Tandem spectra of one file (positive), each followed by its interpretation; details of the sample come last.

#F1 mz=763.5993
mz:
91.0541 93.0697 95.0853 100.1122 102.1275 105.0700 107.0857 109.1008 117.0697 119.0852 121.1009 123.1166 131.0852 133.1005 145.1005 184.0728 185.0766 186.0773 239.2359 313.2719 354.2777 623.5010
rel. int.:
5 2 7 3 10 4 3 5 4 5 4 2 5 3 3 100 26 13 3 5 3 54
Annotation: By mass alone: 119.0852 C9H11+, 109.1008 C8H13+, 102.1275 C6H16N+, 95.0853 C7H11+. It comes off at 4818 s.

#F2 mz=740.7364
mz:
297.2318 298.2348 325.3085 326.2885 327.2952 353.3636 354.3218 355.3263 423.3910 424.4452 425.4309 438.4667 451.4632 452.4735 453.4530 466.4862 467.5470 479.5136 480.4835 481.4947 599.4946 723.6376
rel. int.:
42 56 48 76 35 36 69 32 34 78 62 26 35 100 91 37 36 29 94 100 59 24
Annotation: Tentative composition C47H96NO4+. The selected precursor is its M+2 isotope peak. It comes off at 4349 s.

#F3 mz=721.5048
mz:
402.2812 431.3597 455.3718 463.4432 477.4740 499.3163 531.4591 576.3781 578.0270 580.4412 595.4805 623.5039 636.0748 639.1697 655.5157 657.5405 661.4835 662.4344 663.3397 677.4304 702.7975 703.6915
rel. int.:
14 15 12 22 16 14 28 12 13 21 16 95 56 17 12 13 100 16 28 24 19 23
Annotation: Neutral losses: C3H9N to 662.4344, C2H4O2 to 661.4835. It comes off at 5064 s.

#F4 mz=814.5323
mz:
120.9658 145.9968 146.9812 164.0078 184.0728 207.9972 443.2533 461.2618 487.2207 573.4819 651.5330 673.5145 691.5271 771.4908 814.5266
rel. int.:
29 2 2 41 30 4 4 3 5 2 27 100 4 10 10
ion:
- - - [C2H8NNaO4P+] - [C3H8NNaO6P+] - - [C25H37NaO6P+] - - [C43H70NaO4+] - [C43H73NaO8P+] [C45H78NNaO8P+ (precursor)]
Annotation: Tentative composition C45H78NNaO8P+. Estimated probability 0.78. It comes off at 4754 s.

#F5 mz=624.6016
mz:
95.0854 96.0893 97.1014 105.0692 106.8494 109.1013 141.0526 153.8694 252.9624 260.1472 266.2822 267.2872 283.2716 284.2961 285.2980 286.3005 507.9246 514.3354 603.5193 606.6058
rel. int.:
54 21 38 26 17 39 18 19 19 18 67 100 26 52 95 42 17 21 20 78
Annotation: By mass alone: 109.1013 C8H13+, 105.0692 C8H9+, 97.1014 C7H13+, 95.0854 C7H11+. It comes off at 3694 s.

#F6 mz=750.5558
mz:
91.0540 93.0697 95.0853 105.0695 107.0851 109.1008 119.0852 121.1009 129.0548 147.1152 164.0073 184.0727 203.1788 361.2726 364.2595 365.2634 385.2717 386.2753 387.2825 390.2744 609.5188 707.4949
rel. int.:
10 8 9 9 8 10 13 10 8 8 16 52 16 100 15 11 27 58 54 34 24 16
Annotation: By mass alone: 129.0548 C6H9O3+, 121.1009 C9H13+, 119.0852 C9H11+, 109.1008 C8H13+, 107.0851 C8H11+, 105.0695 C8H9+, 95.0853 C7H11+, 93.0697 C7H9+, 91.0540 C7H7+. It comes off at 4668 s.

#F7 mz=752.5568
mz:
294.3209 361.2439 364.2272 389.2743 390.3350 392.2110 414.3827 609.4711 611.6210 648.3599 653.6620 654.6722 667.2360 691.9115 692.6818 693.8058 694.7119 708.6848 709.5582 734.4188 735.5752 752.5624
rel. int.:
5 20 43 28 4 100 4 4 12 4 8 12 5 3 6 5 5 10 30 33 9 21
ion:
- - [C24H30NO2+] - - - - - - - - - - - - - - - - - - [C43H79NO7P+ (precursor)]
Annotation: Tentatively the lipid PE O-38:5 (C43H78NO7P, [M+H]+). Estimated probability 0.58. It comes off at 5166 s.

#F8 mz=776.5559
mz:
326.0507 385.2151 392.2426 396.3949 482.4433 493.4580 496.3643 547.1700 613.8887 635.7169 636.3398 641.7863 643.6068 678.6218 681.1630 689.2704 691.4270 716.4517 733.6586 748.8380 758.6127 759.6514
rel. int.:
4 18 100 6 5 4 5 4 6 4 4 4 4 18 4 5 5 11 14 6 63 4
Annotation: Tentative composition C45H79NO7P+. It comes off at 5360 s.

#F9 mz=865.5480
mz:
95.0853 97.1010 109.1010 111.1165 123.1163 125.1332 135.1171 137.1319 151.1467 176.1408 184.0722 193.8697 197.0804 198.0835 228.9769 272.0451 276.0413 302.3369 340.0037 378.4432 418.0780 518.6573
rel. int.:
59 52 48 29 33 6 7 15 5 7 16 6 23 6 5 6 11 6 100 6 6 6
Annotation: By mass alone: 137.1319 C10H17+, 135.1171 C10H15+, 123.1163 C9H15+, 111.1165 C8H15+, 109.1010 C8H13+, 97.1010 C7H13+, 95.0853 C7H11+. It comes off at 4189 s.

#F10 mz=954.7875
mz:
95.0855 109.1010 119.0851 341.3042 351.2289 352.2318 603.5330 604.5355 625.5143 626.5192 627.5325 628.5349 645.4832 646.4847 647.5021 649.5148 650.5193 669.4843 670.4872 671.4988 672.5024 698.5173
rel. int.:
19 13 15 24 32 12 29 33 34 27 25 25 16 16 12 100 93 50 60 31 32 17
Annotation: Ion formula C63H104NO5+; adduct and structure open. Another ion of the same compound would help confirm this. It comes off at 4233 s.

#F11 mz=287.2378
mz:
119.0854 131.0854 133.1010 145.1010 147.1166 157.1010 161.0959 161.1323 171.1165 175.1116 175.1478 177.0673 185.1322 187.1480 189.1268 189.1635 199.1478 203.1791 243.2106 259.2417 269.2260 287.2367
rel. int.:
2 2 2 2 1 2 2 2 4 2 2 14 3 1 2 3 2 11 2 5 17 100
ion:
[C9H11+] [C10H11+] [C10H13+] [C11H13+] [C11H15+] [C12H13+] [C11H13O+] [C12H17+] [C13H15+] [C12H15O+] [C13H19+] - [C14H17+] [C14H19+] [C13H17O+] [C14H21+] [C15H19+] [C15H23+] [C18H27+] [C19H31+] [C20H29+] [C20H31O+ (precursor)]
Annotation: Tentatively the lipid FA 20:4 (C20H32O2, [M+H-H2O]+). Estimated probability 0.55. It comes off at 3702 s.

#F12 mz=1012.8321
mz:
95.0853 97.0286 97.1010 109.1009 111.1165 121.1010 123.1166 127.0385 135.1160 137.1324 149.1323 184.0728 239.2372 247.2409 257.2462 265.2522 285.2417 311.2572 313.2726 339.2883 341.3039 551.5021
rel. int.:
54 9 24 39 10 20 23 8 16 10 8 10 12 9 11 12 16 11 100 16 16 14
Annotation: By mass alone: 149.1323 C11H17+, 137.1324 C10H17+, 135.1160 C10H15+, 123.1166 C9H15+, 121.1010 C9H13+, 111.1165 C8H15+, 109.1009 C8H13+, 97.1010 C7H13+, 97.0286 C5H5O2+, 95.0853 C7H11+. It comes off at 4089 s.

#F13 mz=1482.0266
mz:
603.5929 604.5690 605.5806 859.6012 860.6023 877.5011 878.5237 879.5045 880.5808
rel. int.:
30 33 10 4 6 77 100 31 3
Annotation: Tentative composition C81H150NaO17P2+. The selected precursor is its M+2 isotope peak. It comes off at 4138 s.

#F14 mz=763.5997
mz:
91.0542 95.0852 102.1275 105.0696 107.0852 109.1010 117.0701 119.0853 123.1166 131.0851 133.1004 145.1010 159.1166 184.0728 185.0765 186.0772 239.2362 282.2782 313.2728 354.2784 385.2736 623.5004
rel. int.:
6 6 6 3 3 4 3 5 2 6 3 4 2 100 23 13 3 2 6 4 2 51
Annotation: By mass alone: 131.0851 C10H11+, 102.1275 C6H16N+, 95.0852 C7H11+, 91.0542 C7H7+. It comes off at 4750 s.

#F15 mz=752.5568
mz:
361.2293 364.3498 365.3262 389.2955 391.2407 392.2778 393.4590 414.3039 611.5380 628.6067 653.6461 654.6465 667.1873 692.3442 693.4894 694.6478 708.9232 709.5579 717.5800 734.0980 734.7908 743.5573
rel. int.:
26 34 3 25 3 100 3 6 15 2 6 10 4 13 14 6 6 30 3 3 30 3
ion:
- - - - - [C23H38NO4+] - - [C41H71O3+] - - - - - - - - - - - - -
Annotation: Tentatively the lipid LPE 38:5 (C43H78NO7P, [M+H]+). Estimated probability 0.58. It comes off at 4897 s.

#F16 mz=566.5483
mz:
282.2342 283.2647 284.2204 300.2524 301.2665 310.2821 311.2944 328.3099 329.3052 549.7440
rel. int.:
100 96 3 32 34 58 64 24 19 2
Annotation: Tentative composition C36H72NO3+. It comes off at 3695 s.

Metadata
Species: Mus musculus
MS platform: LTQ Orbitrap Velos
Preparation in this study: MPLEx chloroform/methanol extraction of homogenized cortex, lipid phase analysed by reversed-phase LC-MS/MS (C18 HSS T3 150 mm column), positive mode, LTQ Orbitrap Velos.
Sample metadata: material: brain cortex; extract: MPLEx chloroform/methanol, lipid phase; method: LC-MS/MS lipidomics, positive mode, C18 150 mm; strain: C57BL/6J; time: 2 days; treatment: mock (PBS)
Dataset: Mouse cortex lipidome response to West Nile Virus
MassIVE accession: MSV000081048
